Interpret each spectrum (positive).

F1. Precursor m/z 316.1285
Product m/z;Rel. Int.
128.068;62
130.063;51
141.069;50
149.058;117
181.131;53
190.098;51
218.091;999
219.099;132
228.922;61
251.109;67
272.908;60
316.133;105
Tentative formulas, best first: C16H18N3O4+ (score 0.69, explains 72%). If right, neutral C16H17N3O4, [M+H]+. Under C16H18N3O4+: peaks explained: 218.091 C11H12N3O2+, 190.098 C10H12N3O+, 141.069 C11H9+, 130.063 C9H8N+. tR 1.1 min.

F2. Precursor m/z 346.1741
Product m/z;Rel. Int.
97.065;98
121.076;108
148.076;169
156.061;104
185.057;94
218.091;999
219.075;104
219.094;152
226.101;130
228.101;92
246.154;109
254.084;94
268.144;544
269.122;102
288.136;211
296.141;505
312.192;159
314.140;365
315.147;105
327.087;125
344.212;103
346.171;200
Tentative formulas, best first: C18H24N3O4+ (score 0.24, explains 68%). tR 3.3 min.

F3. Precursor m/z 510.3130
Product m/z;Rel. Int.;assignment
104.104;85;
122.109;40;
125.098;42;
159.120;48;
163.014;39;
184.025;50;C7H6NO5+
184.073;999;
185.076;106;
209.125;48;
211.140;44;
220.130;46;
251.181;45;C19H23+
269.142;58;
297.148;53;C12H26O6P+
377.105;40;
377.283;92;
395.295;109;
430.324;40;
436.331;39;
441.790;44;
486.283;56;
492.324;46;
Tentative composition C24H49NO8P+. Likely class: Glycerophospholipids. tR 4.7 min.

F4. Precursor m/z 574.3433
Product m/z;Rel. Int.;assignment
126.019;325;C5H4NO3+
145.097;310;
201.164;230;C15H21+
209.132;217;C16H17+
211.149;330;C16H19+
213.161;370;C16H21+
215.182;186;C13H27S+
250.113;593;
251.181;281;
253.194;517;C19H25+
254.201;189;
321.257;183;C21H37S+
377.278;510;
379.300;455;
501.271;174;
502.298;794;C29H44NO4S+ loss of H8O4
504.253;207;
504.314;999;
505.319;411;
520.310;310;C29H46NO5S+ loss of 3 H2O
521.317;184;C26H49O8S+ loss of C3H3N
542.263;392;
Tentative composition C29H52NO8S+. Likely class: Steroids and steroid derivatives. tR 5.0 min.

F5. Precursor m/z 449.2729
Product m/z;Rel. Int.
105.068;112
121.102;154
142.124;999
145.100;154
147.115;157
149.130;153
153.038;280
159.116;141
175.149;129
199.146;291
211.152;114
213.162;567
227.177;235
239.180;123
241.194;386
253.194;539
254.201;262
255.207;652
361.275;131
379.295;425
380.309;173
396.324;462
By mass alone: 142.124 C8H16NO+, 121.102 C9H13+. tR 5.1 min.

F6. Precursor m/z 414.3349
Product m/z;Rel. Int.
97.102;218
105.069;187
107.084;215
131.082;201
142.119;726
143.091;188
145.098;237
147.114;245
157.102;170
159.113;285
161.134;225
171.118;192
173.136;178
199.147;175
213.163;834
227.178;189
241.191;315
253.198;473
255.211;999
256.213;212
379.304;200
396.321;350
Tentative composition C27H44NO2+. Much of the strong signal is not assigned to this ion. tR 5.2 min.

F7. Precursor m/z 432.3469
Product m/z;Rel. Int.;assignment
119.084;232;C9H11+
133.104;201;
137.046;999;
142.103;261;
142.123;973;C8H16NO+
143.084;170;C11H11+
145.101;269;C11H13+
159.114;161;
171.110;155;
185.131;198;C14H17+
199.150;203;
213.161;771;C16H21+
214.170;171;
227.178;246;C17H23+
239.177;202;
241.193;394;C18H25+
251.179;152;
253.192;523;
254.199;513;
255.210;898;C19H27+
379.292;327;
396.320;480;
Tentative composition C27H46NO3+. tR 5.2 min.

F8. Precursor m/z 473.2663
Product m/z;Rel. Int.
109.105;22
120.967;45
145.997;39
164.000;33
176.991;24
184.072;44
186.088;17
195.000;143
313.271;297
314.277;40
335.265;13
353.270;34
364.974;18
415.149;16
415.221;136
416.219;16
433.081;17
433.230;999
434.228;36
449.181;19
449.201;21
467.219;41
Tentative formulas, best first: C24H42O7P+ (score 0.12, explains 72%). tR 5.9 min.

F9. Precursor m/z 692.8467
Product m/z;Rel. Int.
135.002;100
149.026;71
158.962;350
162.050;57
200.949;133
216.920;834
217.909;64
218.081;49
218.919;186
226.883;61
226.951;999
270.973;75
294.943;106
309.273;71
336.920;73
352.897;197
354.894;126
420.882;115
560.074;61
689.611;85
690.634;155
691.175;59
Likely inorganic or metal-containing ion. tR 12.1 min.

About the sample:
Source given for the study: animalia
Instrument: maXis
Preparation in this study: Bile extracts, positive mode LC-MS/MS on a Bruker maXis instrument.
Material: bile
Method: positive mode LC-MS/MS, maXis
Study: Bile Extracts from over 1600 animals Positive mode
